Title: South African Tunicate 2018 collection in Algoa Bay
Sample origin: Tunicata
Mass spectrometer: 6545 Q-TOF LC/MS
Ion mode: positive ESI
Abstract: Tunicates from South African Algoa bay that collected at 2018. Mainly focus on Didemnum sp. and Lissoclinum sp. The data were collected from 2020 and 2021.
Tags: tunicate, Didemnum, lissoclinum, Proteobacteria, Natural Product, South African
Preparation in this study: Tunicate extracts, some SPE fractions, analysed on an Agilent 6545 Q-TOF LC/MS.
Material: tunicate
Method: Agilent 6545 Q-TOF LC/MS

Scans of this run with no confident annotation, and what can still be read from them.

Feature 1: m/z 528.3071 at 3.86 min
over 10%: 485.264 [C23H43NaO7P+ (loss of C2H5N)] / 528.306 [C25H48NNaO7P+ precursor] / 486.266 / 467.253 [C23H41NaO6P+ (loss of C2H7NO)] / 471.284 [C23H45NaO6P+ (loss of C2H3NO)] / 104.107 [C5H14NO+]
up to 10%: 468.256 / 487.270 / 472.288
Annotation?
A weak lead: LPE 20:2, C25H48NO7P, [M+Na]+. Confidence 0.64.

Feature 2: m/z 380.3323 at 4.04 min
over 10%: 252.175 [C18H22N+] / 280.207 [C20H26N+] / 266.191 [C19H24N+] / 223.135 / 195.104 / 91.054 [C7H7+] / 308.237 [C22H30N+ (loss of C5H12)] / 120.081 [C8H10N+] / 209.120 / 210.127 [C15H16N+] / 253.179 / 196.113 [C14H14N+] / 194.096 / 267.195 / 251.167 / 208.112 / 182.096 [C13H12N+] / 281.208
up to 10%: 222.129 / 264.175 / 309.240 / 238.157 / 77.038 [C6H5+] / 250.158 / 106.065 [C7H8N+] / 237.152 / 224.141 / 105.070 [C8H9+] / 183.104 / 168.083 / 57.070 [C4H9+] / 121.087 / 118.064 [C8H8N+] / 181.088
Best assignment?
C27H42N+; most likely C27H41N as [M+H]+. No structure assigned. Confidence 0.72.

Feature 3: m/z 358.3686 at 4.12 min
over 10%: 70.065 [C4H8N+] / 57.070 [C4H9+] / 68.049 [C4H6N+] / 119.073 / 58.065 [C3H8N+] / 88.075 / 92.062 / 60.044 [C2H6NO+] / 81.070 [C6H9+] / 67.053 / 93.070 [C7H9+] / 221.134 / 80.049 / 69.070 [C5H9+] / 71.072 / 55.055 [C4H7+] / 235.110
up to 10%: 132.971 / 169.058 / 150.067 / 106.085 / 143.856 / 141.068 / 102.090 / 96.927 / 169.099
What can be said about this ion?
Tentatively Stearyldiethanolamine, CCCCCCCCCCCCCCCCCCN(CCO)CCO or a related isomer (C22H47NO2, [M+H]+). Confidence 0.50.
Possible structures for C22H47NO2 [M+H]+ (probability): Stearyldiethanolamine, CCCCCCCCCCCCCCCCCCN(CCO)CCO, p=0.50; something else, p=0.50
